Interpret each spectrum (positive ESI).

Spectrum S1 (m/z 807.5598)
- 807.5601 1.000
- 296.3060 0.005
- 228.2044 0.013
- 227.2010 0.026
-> Tentatively CCCCCCCCCCCC(=O)OCCOCCOCCOCCOCCOCCOCCOCCOCCOc1ccc(CCCCCCCC)cc1 or a related isomer (C44H80O11, [M+Na]+). Another ion of the same compound would help confirm this. It comes off at 565 s.
Peaks:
  227.2010 C14H27O2+
  807.5601 C44H80NaO11+ (precursor)

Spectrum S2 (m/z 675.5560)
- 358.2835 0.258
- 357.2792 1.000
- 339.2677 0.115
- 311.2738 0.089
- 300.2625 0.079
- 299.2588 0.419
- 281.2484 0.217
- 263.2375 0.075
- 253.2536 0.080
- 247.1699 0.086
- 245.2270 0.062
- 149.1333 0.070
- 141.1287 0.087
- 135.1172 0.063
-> C42H75O6+; most likely C42H74O6 as [M+H]+. No structure assigned. A better scan would help confirm this. It comes off at 578 s.
Possible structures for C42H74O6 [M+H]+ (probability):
  CCCCCCC(O)CCCCCCCCCCC(=O)OC1CCC2(C)C(C1)CC(O)C1C2CCC2(C)C(C(C)CCC(=O)O)CCC12 (in silico): 11%
  CCCCCCCCCCCCCCCCCC(=O)OC1CCC2(C)C(C1)CC(O)C1C2CC(O)C2(C)C(C(C)CCC(=O)O)CCC12: 4%
  not listed: 85%
Peaks:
  135.1172 C10H15+
  141.1287 C9H17O+
  149.1333 C11H17+
  245.2270 C18H29+
  247.1699 C16H23O2+
  253.2536 C17H33O+
  263.2375 C18H31O+
  281.2484 C18H33O2+
  299.2588 C18H35O3+
  311.2738 C23H35+
  339.2677 C24H35O+
  357.2792 C24H37O2+

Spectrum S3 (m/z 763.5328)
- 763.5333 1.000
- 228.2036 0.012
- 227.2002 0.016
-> Likely CCCCCCCCCCCC(=O)OCCOCCOCCOCCOCCOCCOCCOCCOc1ccc(CCCCCCCC)cc1 or a close isomer (C42H76O10, [M+Na]+). Likely class: Benzene and substituted derivatives. Another ion of the same compound would help confirm this. It comes off at 569 s.
Peaks:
  227.2002 C14H27O2+
  763.5333 C42H76NaO10+ (precursor)

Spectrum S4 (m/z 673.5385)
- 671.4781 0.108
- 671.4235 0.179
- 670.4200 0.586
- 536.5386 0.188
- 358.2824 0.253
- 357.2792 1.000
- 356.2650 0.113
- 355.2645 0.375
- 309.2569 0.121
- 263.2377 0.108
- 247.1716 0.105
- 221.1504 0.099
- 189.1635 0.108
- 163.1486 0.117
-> Likely CCCCCCCCC=CCCCCCCCC(=O)OC1CCC2(C)C(C1)CC(O)C1C2CC(O)C2(C)C(C(C)CCC(=O)O)CCC12 or a close isomer (C42H72O6, [M+H]+). A better scan would help confirm this. It comes off at 558 s.
Peaks:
  163.1486 C12H19+
  189.1635 C14H21+
  263.2377 C18H31O+
  355.2645 C24H35O2+
  357.2792 C24H37O2+

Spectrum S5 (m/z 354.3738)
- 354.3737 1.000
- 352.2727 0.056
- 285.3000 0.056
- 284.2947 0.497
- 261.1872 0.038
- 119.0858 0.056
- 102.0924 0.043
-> C23H48NO+; most likely C23H47NO as [M+H]+. No structure assigned. It comes off at 563 s.
Possible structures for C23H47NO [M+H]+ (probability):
  amylamine-C18:0, CCCCCCCCCCCCCCCCCC(=O)NCCCCC: 11%
  N-(3-methylbutyl)octadecanamide, CCCCCCCCCCCCCCCCCC(=O)NCCC(C)C: 7%
  N-pentan-3-yloctadecanamide, CCCCCCCCCCCCCCCCCC(=O)NC(CC)CC: 6%
  not listed: 76%
Peaks:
  102.0924 C5H12NO+
  284.2947 C18H38NO+ (C5H10 lost)
  354.3737 C23H48NO+ (precursor)

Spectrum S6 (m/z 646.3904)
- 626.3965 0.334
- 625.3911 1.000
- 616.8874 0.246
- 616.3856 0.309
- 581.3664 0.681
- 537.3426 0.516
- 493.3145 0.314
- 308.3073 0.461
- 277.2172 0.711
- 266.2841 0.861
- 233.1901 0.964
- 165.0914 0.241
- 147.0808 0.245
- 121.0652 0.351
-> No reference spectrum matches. No confident formula. Small ions: 121.0652 C8H9O+. It comes off at 539 s.

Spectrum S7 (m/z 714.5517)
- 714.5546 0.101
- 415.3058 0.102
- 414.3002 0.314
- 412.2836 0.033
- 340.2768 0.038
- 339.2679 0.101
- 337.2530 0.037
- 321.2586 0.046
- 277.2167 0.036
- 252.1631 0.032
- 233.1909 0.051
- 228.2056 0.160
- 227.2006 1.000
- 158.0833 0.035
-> Tentatively CCCCCCCCCCCC(=O)OCCOCCOCCOCCOCCOCCOCCOc1ccc(CCCCCCCC)cc1 or a related isomer (C40H72O9, [M+NH4]+). It comes off at 573 s.
Possible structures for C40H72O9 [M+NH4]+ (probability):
  CCCCCCCCCCCC(=O)OCCOCCOCCOCCOCCOCCOCCOc1ccc(CCCCCCCC)cc1: 68%
  not listed: 32%
Peaks:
  227.2006 C14H27O2+
  233.1909 C16H25O+
  321.2586 C24H33+
  339.2679 C24H35O+
  714.5546 C40H76NO9+ (precursor)

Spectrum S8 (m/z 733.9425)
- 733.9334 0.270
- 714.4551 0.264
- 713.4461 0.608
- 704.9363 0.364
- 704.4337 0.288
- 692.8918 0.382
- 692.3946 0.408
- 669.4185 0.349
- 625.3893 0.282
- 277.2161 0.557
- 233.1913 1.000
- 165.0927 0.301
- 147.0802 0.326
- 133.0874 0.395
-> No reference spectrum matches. No confident formula. It comes off at 534 s.

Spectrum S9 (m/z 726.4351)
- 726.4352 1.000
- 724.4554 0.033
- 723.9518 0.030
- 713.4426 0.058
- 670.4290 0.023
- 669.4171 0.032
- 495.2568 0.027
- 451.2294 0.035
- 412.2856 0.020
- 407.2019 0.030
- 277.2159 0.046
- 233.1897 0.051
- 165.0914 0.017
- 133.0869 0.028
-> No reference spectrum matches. No confident formula. Small ions: 133.0869 C6H13O3+. It comes off at 532 s.

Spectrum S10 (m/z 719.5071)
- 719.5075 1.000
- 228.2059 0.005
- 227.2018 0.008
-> Tentatively CCCCCCCCCCCC(=O)OCCOCCOCCOCCOCCOCCOCCOc1ccc(CCCCCCCC)cc1 or a related isomer (C40H72O9, [M+Na]+). Another ion of the same compound would help confirm this. It comes off at 572 s.
Peaks:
  227.2018 C14H27O2+
  719.5075 C40H72NaO9+ (precursor)

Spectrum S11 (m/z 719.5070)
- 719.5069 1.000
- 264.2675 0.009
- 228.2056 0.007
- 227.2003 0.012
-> The ion is C40H72NaO9+. Another ion of the same compound would help confirm this. It comes off at 570 s.

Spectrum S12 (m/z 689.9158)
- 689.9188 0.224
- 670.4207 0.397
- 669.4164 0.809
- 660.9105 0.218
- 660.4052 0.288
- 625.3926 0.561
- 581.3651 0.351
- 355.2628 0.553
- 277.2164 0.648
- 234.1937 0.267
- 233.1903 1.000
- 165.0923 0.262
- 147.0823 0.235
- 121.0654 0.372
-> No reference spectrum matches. No confident formula. Small ions: 165.0923 C10H13O2+, 121.0654 C8H9O+. It comes off at 535 s.

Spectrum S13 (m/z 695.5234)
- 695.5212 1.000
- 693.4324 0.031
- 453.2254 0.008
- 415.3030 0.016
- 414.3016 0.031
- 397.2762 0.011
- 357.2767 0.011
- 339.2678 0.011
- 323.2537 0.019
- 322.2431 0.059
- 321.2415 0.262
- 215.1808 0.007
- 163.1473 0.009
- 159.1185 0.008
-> Likely CCCCCCCCC=CCCCCCCCC(=O)OC1CCC2(C)C(C1)CC(O)C1C2CC(O)C2(C)C(C(C)CCC(=O)O)CCC12 or a close isomer (C42H72O6, [M+Na]+). Likely class: Steroids and steroid derivatives. Another ion of the same compound would help confirm this. It comes off at 578 s.
Peaks:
  321.2415 C18H34NaO3+
  357.2767 C22H38NaO2+
  397.2762 C26H37O3+
  415.3030 C21H44NaO6+
  695.5212 C42H72NaO6+ (precursor)

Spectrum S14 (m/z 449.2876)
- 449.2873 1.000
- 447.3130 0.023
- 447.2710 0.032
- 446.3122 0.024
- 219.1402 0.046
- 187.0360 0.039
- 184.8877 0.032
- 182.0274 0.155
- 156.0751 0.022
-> The ion is C24H42NaO6+. Another ion of the same compound would help confirm this. It comes off at 559 s.

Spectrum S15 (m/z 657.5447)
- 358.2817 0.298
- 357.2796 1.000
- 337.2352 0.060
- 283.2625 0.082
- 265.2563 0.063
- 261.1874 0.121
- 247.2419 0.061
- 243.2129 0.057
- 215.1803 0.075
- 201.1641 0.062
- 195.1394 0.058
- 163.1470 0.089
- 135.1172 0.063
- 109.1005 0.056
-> C42H73O5+; most likely C42H72O5 as [M+H]+. No structure assigned. Likely class: Steroids and steroid derivatives. It comes off at 565 s.
Possible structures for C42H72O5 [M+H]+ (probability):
  CCCCCCCCC=CCCCCCCCC(=O)OC1CCC2(C)C(CCC3C2CC(O)C2(C)C(C(C)CCC(=O)O)CCC32)C1: 30%
  CCCCCCCCC=CCCCCCCCC(=O)OC1CCC2(C)C(C1)CC(O)C1C2CCC2(C)C(C(C)CCC(=O)O)CCC12 (in silico): 7%
  not listed: 63%
Peaks:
  135.1172 C10H15+
  195.1394 C12H19O2+
  201.1641 C15H21+
  215.1803 C16H23+
  243.2129 C18H27+
  247.2419 C18H31+
  357.2796 C24H37O2+

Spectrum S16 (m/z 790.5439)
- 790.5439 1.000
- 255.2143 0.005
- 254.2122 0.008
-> Ion formula probably C45H77NO8P+. A better scan would help confirm this. It comes off at 544 s.
Possible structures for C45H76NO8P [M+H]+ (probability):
  CCC=CCC=CCC=CCC=CCCCCC(=O)OCC(O)COP(=O)(O)OCCNC(=O)CCCCCCCCC=CCC=CCC=CCCCCC: 10%
  not listed: 90%
Peaks:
  254.2122 C15H28NO2+
  790.5439 C45H77NO8P+ (precursor)

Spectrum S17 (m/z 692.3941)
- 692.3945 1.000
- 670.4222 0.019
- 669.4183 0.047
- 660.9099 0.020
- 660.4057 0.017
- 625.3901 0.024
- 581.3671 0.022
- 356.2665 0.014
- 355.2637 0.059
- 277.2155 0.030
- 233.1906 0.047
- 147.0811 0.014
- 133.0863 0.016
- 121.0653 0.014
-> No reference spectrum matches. No confident formula. Small ions: 121.0653 C8H9O+. It comes off at 536 s.

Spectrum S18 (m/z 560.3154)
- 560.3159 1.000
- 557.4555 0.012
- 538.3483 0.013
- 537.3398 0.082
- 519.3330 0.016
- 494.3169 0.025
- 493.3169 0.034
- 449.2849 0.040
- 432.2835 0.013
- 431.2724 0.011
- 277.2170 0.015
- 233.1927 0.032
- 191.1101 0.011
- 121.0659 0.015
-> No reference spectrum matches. No confident formula. Mass differences fit C5H7NO3 to 431.2724. Small ions: 121.0659 C8H9O+. It comes off at 546 s.

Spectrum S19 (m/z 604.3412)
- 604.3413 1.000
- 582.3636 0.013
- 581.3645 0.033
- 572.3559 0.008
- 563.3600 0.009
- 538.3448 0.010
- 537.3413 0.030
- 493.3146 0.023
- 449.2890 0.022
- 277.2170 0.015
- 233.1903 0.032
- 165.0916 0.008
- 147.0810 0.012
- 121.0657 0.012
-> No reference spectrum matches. No confident formula. Small ions: 121.0657 C8H9O+. It comes off at 541 s.

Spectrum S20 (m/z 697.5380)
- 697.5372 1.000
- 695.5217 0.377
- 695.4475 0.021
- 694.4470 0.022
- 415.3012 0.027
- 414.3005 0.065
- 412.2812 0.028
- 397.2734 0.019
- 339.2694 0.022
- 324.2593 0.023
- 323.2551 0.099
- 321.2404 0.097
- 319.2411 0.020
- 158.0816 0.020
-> Ion formula probably C42H74NaO6+. It comes off at 576 s.

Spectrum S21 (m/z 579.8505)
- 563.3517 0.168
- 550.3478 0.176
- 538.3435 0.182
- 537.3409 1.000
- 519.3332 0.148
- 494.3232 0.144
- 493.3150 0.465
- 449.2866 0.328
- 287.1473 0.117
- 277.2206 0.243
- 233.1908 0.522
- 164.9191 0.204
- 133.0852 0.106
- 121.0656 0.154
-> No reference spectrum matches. No confident formula. Small ions: 121.0656 C8H9O+. It comes off at 545 s.

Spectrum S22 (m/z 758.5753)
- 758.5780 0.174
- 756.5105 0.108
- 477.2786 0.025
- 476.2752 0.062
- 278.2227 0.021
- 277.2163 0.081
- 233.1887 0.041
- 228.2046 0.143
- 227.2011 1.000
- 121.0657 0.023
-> Likely CCCCCCCCCCCC(=O)OCCOCCOCCOCCOCCOCCOCCOCCOc1ccc(CCCCCCCC)cc1 or a close isomer (C42H76O10, [M+NH4]+). It comes off at 569 s.
Possible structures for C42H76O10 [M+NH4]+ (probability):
  CCCCCCCCCCCC(=O)OCCOCCOCCOCCOCCOCCOCCOCCOc1ccc(CCCCCCCC)cc1: 76%
  not listed: 24%
Peaks:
  227.2011 C14H27O2+
  277.2163 C18H29O2+
  758.5780 C42H80NO10+ (precursor)

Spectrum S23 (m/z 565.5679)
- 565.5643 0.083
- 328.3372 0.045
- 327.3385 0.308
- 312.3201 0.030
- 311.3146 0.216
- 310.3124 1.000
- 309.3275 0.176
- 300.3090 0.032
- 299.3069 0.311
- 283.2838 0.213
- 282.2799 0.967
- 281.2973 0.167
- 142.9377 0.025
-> Likely N-[2-(hexadecanoylamino)ethyl]octadecanamide, CCCCCCCCCCCCCCCCCC(=O)NCCNC(=O)CCCCCCCCCCCCCCC or a close isomer (C36H72N2O2, [M+H]+). Likely class: Fatty Acyls. It comes off at 566 s.
Possible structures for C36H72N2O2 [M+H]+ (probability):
  N-[2-(hexadecanoylamino)ethyl]octadecanamide, CCCCCCCCCCCCCCCCCC(=O)NCCNC(=O)CCCCCCCCCCCCCCC: 73%
  not listed: 27%
Peaks:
  281.2973 C18H37N2+
  282.2799 C18H36NO+
  299.3069 C18H39N2O+
  309.3275 C20H41N2+
  310.3124 C20H40NO+
  327.3385 C20H43N2O+
  565.5643 C36H73N2O2+ (precursor)

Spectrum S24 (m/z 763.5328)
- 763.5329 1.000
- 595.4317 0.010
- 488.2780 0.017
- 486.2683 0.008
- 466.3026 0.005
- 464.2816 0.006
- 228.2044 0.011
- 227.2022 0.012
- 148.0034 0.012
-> The ion is C42H76NaO10+. Another ion of the same compound would help confirm this. It comes off at 570 s.

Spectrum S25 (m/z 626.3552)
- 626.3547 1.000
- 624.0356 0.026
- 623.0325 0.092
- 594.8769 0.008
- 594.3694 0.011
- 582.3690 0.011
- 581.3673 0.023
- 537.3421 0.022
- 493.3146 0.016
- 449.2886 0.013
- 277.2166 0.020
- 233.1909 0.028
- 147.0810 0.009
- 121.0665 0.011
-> Ion formula probably C32H52NO11+. A better scan would help confirm this. It comes off at 539 s.

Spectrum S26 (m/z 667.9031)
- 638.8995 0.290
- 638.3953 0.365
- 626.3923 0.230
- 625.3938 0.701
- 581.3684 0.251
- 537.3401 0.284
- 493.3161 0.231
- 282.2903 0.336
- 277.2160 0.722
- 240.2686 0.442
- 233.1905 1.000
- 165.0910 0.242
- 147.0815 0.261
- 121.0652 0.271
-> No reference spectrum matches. No confident formula. Small ions: 121.0652 C8H9O+. It comes off at 537 s.

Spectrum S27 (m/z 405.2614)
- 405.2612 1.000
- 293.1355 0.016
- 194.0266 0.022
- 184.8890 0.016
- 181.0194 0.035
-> Ion formula probably C22H38NaO5+. It comes off at 551 s.

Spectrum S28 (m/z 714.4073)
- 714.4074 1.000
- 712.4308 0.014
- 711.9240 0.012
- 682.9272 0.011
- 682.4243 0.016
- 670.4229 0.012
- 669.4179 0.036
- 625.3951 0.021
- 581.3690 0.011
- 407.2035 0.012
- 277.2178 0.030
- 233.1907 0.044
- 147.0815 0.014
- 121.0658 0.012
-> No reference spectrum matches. No confident formula. Small ions: 121.0658 C8H9O+. It comes off at 533 s.

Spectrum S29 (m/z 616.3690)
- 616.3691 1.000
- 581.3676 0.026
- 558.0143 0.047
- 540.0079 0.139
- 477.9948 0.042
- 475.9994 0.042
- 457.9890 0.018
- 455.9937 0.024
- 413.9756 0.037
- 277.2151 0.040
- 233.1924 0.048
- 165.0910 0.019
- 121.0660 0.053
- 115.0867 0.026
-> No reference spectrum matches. No confident formula. Small ions: 121.0660 C8H9O+, 115.0867 C5H11N2O+. It comes off at 540 s.

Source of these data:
Species: Homo sapiens
MS platform: maXis
Preparation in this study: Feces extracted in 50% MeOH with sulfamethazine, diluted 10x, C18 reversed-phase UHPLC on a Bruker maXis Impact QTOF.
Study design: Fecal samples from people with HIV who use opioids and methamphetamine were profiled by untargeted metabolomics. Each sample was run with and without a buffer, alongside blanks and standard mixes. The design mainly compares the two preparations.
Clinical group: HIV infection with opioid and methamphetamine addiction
Material: feces
Method: C18 RP-UHPLC, Bruker maXis Impact
Treatment: with buffer
Extract: 50% methanol
Dataset: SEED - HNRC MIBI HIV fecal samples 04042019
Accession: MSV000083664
